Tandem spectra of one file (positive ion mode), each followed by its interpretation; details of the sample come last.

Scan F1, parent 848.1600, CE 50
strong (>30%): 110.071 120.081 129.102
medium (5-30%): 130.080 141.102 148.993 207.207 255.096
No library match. No formula scored well. Low-mass fragments fit 141.102 C7H13N2O+, 129.102 C6H13N2O+, 110.071 C5H8N3+. Possible markers: 110.071 (histidine immonium). The spectrum may be mixed. RT = 885 s

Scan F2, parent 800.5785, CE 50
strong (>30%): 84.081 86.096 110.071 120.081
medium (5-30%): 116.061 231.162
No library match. No formula scored well. Low-mass fragments fit 120.081 C8H10N+, 110.071 C5H8N3+, 86.096 C5H12N+, 84.081 C5H10N+. Possible markers: 120.081 (phenylalanine immonium), 110.071 (histidine immonium), 86.096 (leucine or isoleucine immonium). The spectrum may be mixed. RT = 891 s

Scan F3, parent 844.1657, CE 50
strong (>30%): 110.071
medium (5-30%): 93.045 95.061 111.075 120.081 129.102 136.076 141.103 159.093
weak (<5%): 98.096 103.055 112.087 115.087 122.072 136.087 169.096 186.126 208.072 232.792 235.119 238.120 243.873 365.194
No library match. No formula scored well. Low-mass fragments fit 136.076 C8H10NO+, 129.102 C6H13N2O+, 120.081 C8H10N+, 110.071 C5H8N3+, 95.061 C5H7N2+, 93.045 C5H5N2+. Possible markers: 120.081 (phenylalanine immonium), 110.071 (histidine immonium). The spectrum may be mixed. RT = 892 s

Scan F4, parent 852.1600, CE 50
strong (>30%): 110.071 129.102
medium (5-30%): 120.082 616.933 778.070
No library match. No formula scored well. Low-mass fragments fit 129.102 C6H13N2O+, 110.071 C5H8N3+. Possible markers: 110.071 (histidine immonium). The spectrum may be mixed. RT = 908 s

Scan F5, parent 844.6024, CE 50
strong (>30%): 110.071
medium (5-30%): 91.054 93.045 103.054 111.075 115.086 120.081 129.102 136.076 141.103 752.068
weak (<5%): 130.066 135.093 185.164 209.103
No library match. No formula scored well. Low-mass fragments fit 129.102 C6H13N2O+, 120.081 C8H10N+, 115.086 C5H11N2O+, 110.071 C5H8N3+, 103.054 C8H7+, 93.045 C5H5N2+, 91.054 C7H7+. Possible markers: 120.081 (phenylalanine immonium), 110.071 (histidine immonium). The spectrum may be mixed. RT = 916 s

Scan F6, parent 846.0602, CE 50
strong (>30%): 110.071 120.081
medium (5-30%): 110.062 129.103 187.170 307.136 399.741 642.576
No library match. No formula scored well. Low-mass fragments fit 120.081 C8H10N+, 110.071 C5H8N3+. Possible markers: 120.081 (phenylalanine immonium), 110.071 (histidine immonium). The spectrum may be mixed. RT = 918 s

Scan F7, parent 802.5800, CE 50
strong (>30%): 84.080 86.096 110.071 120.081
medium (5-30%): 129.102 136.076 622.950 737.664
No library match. No formula scored well. Low-mass fragments fit 136.076 C8H10NO+, 129.102 C6H13N2O+, 120.081 C8H10N+, 110.071 C5H8N3+, 86.096 C5H12N+, 84.080 C5H10N+. Possible markers: 120.081 (phenylalanine immonium), 110.071 (histidine immonium), 86.096 (leucine or isoleucine immonium). The spectrum may be mixed. RT = 921 s

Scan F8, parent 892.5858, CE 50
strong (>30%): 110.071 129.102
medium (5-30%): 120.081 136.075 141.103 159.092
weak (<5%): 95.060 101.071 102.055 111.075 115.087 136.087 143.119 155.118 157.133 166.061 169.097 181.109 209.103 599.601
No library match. No formula scored well. Low-mass fragments fit 159.092 C10H11N2+, 136.075 C8H10NO+, 129.102 C6H13N2O+, 120.081 C8H10N+, 110.071 C5H8N3+. Possible markers: 120.081 (phenylalanine immonium), 110.071 (histidine immonium). The spectrum may be mixed. RT = 923 s

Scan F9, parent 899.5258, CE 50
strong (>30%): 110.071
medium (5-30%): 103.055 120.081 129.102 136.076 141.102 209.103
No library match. No formula scored well. Low-mass fragments fit 141.102 C7H13N2O+, 136.076 C8H10NO+, 129.102 C6H13N2O+, 120.081 C8H10N+, 110.071 C5H8N3+, 103.055 C8H7+. Possible markers: 120.081 (phenylalanine immonium), 110.071 (histidine immonium). The spectrum may be mixed. RT = 934 s

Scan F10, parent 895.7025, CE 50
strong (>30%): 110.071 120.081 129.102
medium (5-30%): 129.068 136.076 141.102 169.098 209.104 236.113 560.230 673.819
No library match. No formula scored well. Low-mass fragments fit 141.102 C7H13N2O+, 129.102 C6H13N2O+, 120.081 C8H10N+, 110.071 C5H8N3+. Possible markers: 120.081 (phenylalanine immonium), 110.071 (histidine immonium). The spectrum may be mixed. RT = 938 s

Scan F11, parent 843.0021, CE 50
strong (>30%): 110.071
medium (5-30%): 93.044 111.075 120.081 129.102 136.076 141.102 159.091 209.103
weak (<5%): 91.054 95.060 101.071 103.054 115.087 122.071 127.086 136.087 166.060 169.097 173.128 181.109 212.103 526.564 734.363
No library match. No formula scored well. Low-mass fragments fit 159.091 C10H11N2+, 141.102 C7H13N2O+, 136.076 C8H10NO+, 129.102 C6H13N2O+, 120.081 C8H10N+, 110.071 C5H8N3+, 93.044 C5H5N2+. Possible markers: 120.081 (phenylalanine immonium), 110.071 (histidine immonium). The spectrum may be mixed. RT = 943 s

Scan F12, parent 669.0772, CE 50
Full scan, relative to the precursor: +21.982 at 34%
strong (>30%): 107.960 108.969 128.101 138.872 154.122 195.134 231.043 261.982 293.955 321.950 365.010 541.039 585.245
Likely inorganic or metal-containing ion. This scan alone may not settle the call. RT = 944 s

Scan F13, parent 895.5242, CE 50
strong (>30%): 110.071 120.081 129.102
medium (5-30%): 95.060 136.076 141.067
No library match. No formula scored well. Low-mass fragments fit 136.076 C8H10NO+, 129.102 C6H13N2O+, 120.081 C8H10N+, 110.071 C5H8N3+. Possible markers: 120.081 (phenylalanine immonium), 110.071 (histidine immonium). The spectrum may be mixed. RT = 950 s

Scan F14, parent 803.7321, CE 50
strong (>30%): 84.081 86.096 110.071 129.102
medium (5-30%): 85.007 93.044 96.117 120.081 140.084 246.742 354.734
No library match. No formula scored well. Low-mass fragments fit 129.102 C6H13N2O+, 120.081 C8H10N+, 110.071 C5H8N3+, 93.044 C5H5N2+, 86.096 C5H12N+, 84.081 C5H10N+. Possible markers: 120.081 (phenylalanine immonium), 110.071 (histidine immonium), 86.096 (leucine or isoleucine immonium). The spectrum may be mixed. RT = 965 s

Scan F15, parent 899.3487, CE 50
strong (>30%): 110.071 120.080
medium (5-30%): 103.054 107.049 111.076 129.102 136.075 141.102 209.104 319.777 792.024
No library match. No formula scored well. Low-mass fragments fit 141.102 C7H13N2O+, 136.075 C8H10NO+, 129.102 C6H13N2O+, 120.080 C8H10N+, 110.071 C5H8N3+, 107.049 C7H7O+, 103.054 C8H7+. Possible markers: 120.080 (phenylalanine immonium), 110.071 (histidine immonium). RT = 1000 s

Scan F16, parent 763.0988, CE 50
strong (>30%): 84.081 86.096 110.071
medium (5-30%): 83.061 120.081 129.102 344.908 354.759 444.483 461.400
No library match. No formula scored well. Low-mass fragments fit 129.102 C6H13N2O+, 120.081 C8H10N+, 110.071 C5H8N3+, 86.096 C5H12N+, 84.081 C5H10N+, 83.061 C4H7N2+. Possible markers: 120.081 (phenylalanine immonium), 110.071 (histidine immonium), 86.096 (leucine or isoleucine immonium). The spectrum may be mixed. RT = 1003 s

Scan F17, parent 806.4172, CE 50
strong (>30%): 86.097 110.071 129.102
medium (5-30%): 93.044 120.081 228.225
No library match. No formula scored well. Low-mass fragments fit 129.102 C6H13N2O+, 120.081 C8H10N+, 110.071 C5H8N3+, 93.044 C5H5N2+, 86.097 C5H12N+. Possible markers: 120.081 (phenylalanine immonium), 110.071 (histidine immonium), 86.097 (leucine or isoleucine immonium). The spectrum may be mixed. RT = 1007 s

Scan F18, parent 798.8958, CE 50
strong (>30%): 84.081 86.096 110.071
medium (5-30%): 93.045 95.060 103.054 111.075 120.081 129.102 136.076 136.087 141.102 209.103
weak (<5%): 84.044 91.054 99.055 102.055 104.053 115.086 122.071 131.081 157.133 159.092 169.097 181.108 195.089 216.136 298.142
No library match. No formula scored well. Low-mass fragments fit 141.102 C7H13N2O+, 136.087 C7H10N3+, 136.076 C8H10NO+, 129.102 C6H13N2O+, 120.081 C8H10N+, 110.071 C5H8N3+, 103.054 C8H7+, 95.060 C5H7N2+, 93.045 C5H5N2+, 86.096 C5H12N+, 84.081 C5H10N+. Possible markers: 120.081 (phenylalanine immonium), 110.071 (histidine immonium), 86.096 (leucine or isoleucine immonium). The spectrum may be mixed. RT = 1020 s

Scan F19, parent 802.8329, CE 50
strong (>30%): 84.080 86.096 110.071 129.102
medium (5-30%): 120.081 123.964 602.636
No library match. No formula scored well. Low-mass fragments fit 129.102 C6H13N2O+, 120.081 C8H10N+, 110.071 C5H8N3+, 86.096 C5H12N+, 84.080 C5H10N+. Possible markers: 120.081 (phenylalanine immonium), 110.071 (histidine immonium), 86.096 (leucine or isoleucine immonium). RT = 1035 s

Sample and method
Organism: Homo sapiens (uninfected)
Acquired on: Thermo Orbitrap Exploris 240
Health: uninfected
Material: red blood cells
Time: 12 h
Dose: 41 µM
This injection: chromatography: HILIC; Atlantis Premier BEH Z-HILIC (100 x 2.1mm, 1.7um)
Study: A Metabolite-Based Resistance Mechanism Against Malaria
